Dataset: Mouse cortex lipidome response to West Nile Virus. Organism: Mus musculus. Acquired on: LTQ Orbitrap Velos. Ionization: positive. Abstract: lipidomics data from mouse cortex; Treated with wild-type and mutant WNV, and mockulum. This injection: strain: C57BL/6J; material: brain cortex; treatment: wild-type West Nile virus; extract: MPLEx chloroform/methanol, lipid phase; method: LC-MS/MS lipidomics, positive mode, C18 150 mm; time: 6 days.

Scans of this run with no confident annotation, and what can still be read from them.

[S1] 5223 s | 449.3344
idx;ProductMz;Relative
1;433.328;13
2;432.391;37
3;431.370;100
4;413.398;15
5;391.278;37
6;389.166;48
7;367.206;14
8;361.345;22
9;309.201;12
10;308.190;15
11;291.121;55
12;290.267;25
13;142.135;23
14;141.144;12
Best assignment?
Ion formula probably C26H45N2O4+. This scan alone may not settle the call.

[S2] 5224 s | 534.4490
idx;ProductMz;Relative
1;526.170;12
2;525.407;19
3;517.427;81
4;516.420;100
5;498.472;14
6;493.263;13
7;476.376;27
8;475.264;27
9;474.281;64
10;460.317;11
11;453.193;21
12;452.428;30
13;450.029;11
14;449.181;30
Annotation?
Ion formula probably C33H60NO4+. This scan alone may not settle the call.

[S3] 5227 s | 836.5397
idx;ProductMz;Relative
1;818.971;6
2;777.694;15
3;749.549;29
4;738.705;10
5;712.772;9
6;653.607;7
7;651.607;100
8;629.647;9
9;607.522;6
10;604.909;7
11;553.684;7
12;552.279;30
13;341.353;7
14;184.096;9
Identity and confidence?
Ion formula probably C46H79NO10P+.
Peak formulas, by exact mass: 184.096 C9H14NO3+; 651.607 C45H79O2+; 749.549 C44H78O7P+

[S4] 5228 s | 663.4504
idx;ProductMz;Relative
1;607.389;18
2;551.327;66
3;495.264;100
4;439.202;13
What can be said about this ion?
[M+H]+ of C42H63O4P, probably Tris(2,4-di-tert-butylphenyl)phosphate, CC(C)(C)c1ccc(OP(=O)(Oc2ccc(C(C)(C)C)cc2C(C)(C)C)Oc2ccc(C(C)(C)C)cc2C(C)(C)C)c(C(C)(C)C)c1. Class: Organic phosphoric acids and derivatives.
Chance of each structure for C42H63O4P [M+H]+: Tris(2,4-di-tert-butylphenyl)phosphate, CC(C)(C)c1ccc(OP(=O)(Oc2ccc(C(C)(C)C)cc2C(C)(C)C)Oc2ccc(C(C)(C)C)cc2C(C)(C)C)c(C(C)(C)C)c1, p=0.80; tris(3,5-ditert-butylphenyl) phosphate, CC(C)(C)c1cc(OP(=O)(Oc2cc(C(C)(C)C)cc(C(C)(C)C)c2)Oc2cc(C(C)(C)C)cc(C(C)(C)C)c2)cc(C(C)(C)C)c1, p=0.04; something else, p=0.16
Peak formulas, by exact mass: 439.202 C26H32O4P+; 495.264 C30H40O4P+; 551.327 C34H48O4P+; 607.389 C38H56O4P+

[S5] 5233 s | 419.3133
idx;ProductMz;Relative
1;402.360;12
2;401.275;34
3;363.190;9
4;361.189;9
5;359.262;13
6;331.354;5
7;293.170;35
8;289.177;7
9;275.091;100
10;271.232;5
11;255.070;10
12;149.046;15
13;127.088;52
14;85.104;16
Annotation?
Ion formula probably C26H43O4+. This scan alone may not settle the call. Much of the strong signal is not assigned to this ion.

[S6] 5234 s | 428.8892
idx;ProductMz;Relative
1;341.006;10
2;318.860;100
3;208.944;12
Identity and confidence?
Ion formula C9H16Cl6O4P+; adduct and structure open. This scan alone may not settle the call.

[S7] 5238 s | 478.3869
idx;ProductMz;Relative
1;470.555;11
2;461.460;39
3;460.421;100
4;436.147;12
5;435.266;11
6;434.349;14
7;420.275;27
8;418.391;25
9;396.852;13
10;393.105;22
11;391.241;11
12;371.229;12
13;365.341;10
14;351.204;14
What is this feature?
Ion formula probably C29H52NO4+. This scan alone may not settle the call.

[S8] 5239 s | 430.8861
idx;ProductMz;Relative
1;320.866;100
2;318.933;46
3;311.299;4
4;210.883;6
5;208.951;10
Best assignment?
Likely inorganic or metal-containing ion. This scan alone may not settle the call.
